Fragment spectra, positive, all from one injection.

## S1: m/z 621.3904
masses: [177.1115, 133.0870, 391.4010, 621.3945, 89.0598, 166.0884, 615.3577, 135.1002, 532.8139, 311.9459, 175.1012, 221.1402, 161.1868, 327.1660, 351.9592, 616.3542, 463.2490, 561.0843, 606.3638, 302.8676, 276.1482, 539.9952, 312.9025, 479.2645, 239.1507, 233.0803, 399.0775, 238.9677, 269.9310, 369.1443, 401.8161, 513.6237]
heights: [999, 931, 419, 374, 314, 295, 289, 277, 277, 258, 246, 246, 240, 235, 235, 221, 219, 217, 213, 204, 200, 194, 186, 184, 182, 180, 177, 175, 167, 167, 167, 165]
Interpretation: Best ion formula, uncertain: C30H62KO10+. This scan alone may not settle the call. tR 217 s.

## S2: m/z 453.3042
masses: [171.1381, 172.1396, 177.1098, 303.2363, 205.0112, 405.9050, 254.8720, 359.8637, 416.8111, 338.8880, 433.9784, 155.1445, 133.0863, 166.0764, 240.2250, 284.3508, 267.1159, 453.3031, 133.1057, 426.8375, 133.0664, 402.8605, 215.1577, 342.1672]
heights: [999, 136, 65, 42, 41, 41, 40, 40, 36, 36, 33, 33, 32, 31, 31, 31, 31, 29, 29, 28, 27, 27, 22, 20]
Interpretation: Best ion formula, uncertain: C22H45O9+. This ion alone may not settle the call. Confidence 0.62. tR 298 s.
Peaks: 171.1381 C10H19O2+; 453.3031 C22H45O9+ precursor

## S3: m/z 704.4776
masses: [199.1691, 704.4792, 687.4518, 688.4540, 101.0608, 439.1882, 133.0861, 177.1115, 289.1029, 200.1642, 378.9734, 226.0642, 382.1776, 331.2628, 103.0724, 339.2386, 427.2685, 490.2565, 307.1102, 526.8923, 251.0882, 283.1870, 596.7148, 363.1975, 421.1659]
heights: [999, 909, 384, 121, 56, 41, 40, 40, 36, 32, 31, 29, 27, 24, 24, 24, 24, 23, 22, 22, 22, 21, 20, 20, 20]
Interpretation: Precursor loses NH3 to 687.4518. Candidate ion formulas, none certain: C40H66NO9+ (90% of fragment height). tR 324 s.

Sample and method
Organism or sample type: Homo sapiens
Instrument: maXis
Sample: clinical group: healthy; material: facial skin swab; method: C18 reverse phase, ESI positive, maXis; extract: ethanol-water 1:1
Project: Shiseido skin samples
